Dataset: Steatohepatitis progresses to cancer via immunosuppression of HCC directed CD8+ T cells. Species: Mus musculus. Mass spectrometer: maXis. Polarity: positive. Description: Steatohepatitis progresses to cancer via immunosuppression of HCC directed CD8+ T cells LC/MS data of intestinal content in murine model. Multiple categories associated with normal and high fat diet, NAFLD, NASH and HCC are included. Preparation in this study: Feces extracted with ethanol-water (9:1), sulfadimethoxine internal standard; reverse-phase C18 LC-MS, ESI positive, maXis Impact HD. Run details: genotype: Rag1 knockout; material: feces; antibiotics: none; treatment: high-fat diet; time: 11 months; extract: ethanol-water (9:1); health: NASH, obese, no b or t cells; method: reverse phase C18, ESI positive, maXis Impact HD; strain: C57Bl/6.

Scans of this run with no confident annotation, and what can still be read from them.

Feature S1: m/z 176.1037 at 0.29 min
176.1026:84[precursor] 160.0813:7 159.0770:100[C6H11N2O3+ (NH3 lost)] 158.0831:4 149.0100:2 140.0786:2 133.0946:3 130.0923:8 130.0505:4[C5H8NO3+ (CH6N2 lost)] 118.0866:3 116.0675:2 115.0854:7 114.0550:3 113.0704:22 84.0781:2 84.0428:4
Which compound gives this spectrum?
Likely formula C6H13N3O3 ([M+H]+, ion C6H14N3O3+). This scan alone may not settle the call.
Chance of each structure for C6H13N3O3 [M+H]+: Citrulline, NC(=O)NCCCC(N)C(=O)O, p=0.32; something else, p=0.68

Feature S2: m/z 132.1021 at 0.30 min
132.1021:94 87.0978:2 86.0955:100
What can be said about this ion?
Best ion formula, uncertain: C6H14NO2+. The call may need more than this one scan.

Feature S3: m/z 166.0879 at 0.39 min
166.0874:39[precursor] 149.0650:2 148.0494:2 147.0439:3 131.0522:4 124.0476:2 123.0442:13[C7H7O2+ (C2H5N lost)] 121.0848:10 120.0813:100[C8H10N+ (CH2O2 lost)] 119.0489:7[C8H7O+ (CH5NO lost)] 84.9586:4
Annotation?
Best ion formula, uncertain: C9H12NO2+. This scan alone may not settle the call.
Chance of each structure for C9H11NO2 [M+H]+: Phenylalanine, NC(Cc1ccccc1)C(=O)O, p=0.29; something else, p=0.71

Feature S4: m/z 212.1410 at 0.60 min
212.1407:91[precursor] 196.1168:10 195.1144:100[C10H15N2O2+ (NH3 lost)] 195.0807:4 167.1199:13 138.0618:2 133.1066:2 132.1022:6[C6H14NO2+ (C4H4N2 lost)] 125.0715:5[C6H9N2O+ (C4H9NO lost)]
What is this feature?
Best ion formula, uncertain: C10H18N3O2+. This scan alone may not settle the call.
Chance of each structure for C10H17N3O2 [M+H]+: NCCCC1NC(=O)C2CCCN2C1=O, p=0.23; something else, p=0.77

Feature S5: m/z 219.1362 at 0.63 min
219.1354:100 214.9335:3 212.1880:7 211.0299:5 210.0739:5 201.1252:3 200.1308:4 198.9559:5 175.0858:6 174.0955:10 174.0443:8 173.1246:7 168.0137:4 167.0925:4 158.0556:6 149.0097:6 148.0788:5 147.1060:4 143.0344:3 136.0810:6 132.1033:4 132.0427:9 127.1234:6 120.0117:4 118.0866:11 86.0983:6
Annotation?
Neutral losses: H2O to 201.1252. By mass alone: 132.1033 C6H14NO2+, 127.1234 C7H15N2+, 118.0866 C5H12NO2+.

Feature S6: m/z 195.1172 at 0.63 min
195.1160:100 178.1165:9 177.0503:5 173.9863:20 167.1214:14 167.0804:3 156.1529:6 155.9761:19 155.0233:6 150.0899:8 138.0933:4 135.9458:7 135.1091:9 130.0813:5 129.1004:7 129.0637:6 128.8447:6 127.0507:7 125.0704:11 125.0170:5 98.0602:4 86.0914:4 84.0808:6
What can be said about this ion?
Not annotated.

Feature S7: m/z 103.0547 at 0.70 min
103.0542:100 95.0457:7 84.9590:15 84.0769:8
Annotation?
Best ion formula, uncertain: C8H7+. May be an in-source fragment.

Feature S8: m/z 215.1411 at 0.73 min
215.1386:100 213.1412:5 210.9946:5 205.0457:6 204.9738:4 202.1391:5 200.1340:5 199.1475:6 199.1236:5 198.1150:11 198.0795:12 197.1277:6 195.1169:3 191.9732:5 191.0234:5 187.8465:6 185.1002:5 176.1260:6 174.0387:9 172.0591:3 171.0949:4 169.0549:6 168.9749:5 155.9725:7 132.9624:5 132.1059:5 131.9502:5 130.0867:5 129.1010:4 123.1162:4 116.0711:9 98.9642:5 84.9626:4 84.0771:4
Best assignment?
Best ion formula, uncertain: C10H19N2O3+. This scan alone may not settle the call.

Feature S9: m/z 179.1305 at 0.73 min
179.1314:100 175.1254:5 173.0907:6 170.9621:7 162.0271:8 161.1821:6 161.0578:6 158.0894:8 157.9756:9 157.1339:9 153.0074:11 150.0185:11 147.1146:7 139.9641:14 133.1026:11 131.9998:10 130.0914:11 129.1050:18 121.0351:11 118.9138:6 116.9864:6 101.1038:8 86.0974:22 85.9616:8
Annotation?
By mass alone: 133.1026 C10H13+, 86.0974 C5H12N+. Possible markers: 86.0974 (leucine or isoleucine immonium).

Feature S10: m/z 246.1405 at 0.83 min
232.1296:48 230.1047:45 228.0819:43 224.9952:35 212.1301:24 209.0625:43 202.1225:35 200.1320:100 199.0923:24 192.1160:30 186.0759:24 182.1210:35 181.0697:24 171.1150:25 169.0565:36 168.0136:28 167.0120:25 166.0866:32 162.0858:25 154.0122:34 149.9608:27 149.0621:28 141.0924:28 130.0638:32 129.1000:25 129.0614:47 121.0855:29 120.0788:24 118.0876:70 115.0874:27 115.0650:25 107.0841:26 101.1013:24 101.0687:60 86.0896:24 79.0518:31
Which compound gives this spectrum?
By mass alone: 115.0874 C5H11N2O+.

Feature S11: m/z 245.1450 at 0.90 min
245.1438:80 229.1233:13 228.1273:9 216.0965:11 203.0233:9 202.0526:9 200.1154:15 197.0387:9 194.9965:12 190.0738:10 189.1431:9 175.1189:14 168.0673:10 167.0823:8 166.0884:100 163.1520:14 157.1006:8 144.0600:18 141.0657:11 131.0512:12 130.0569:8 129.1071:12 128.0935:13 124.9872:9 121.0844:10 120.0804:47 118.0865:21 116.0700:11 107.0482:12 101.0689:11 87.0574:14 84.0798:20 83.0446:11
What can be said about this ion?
Unassigned.

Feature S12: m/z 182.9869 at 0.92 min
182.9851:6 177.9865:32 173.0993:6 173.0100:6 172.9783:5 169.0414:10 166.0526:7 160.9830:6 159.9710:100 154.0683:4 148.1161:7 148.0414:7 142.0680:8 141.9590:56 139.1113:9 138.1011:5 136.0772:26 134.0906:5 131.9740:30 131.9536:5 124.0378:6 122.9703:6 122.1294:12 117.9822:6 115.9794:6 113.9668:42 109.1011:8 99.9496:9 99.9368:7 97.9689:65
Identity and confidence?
Reads as inorganic or metal-containing ion.

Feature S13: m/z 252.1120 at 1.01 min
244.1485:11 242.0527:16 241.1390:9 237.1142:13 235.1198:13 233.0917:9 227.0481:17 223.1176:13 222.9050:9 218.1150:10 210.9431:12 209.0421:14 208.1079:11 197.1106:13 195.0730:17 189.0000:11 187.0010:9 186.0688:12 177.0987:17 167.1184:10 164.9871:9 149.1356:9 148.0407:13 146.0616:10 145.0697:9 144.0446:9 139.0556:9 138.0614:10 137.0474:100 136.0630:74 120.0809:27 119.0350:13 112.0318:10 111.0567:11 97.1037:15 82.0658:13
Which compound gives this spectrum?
By mass alone: 120.0809 C8H10N+, 111.0567 C5H7N2O+, 82.0658 C5H8N+. Possible markers: 120.0809 (phenylalanine immonium).

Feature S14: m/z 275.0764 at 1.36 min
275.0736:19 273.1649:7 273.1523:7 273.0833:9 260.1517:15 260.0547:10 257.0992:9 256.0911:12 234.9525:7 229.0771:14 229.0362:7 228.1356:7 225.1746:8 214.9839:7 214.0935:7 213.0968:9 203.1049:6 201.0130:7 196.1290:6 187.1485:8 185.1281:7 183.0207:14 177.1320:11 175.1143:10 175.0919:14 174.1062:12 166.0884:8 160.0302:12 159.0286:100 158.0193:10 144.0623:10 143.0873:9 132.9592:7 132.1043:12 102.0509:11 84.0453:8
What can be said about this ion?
Tentatively Deoxyinosine, O=c1[nH]cnc2c1ncn2C1CC(O)C(CO)O1 (C10H12N4O4, [M+Na]+).

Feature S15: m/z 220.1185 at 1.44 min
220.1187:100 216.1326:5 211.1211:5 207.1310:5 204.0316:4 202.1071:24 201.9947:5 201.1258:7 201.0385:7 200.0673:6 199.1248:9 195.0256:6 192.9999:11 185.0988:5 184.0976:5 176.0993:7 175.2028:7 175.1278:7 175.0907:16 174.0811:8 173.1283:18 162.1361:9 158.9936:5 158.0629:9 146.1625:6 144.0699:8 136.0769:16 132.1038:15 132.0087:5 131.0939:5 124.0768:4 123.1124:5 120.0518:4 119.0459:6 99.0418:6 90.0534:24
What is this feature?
Best ion formula, uncertain: C9H18NO5+.

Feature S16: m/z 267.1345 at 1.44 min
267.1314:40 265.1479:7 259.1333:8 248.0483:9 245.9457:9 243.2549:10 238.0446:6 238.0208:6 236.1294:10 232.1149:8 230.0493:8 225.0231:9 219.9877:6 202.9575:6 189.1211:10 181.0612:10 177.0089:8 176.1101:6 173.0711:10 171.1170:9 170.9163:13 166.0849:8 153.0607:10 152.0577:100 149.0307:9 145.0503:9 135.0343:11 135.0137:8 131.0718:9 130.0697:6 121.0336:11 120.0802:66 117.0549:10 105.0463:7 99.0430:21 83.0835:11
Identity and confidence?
Best ion formula, uncertain: C13H19N2O4+. This scan alone may not settle the call.
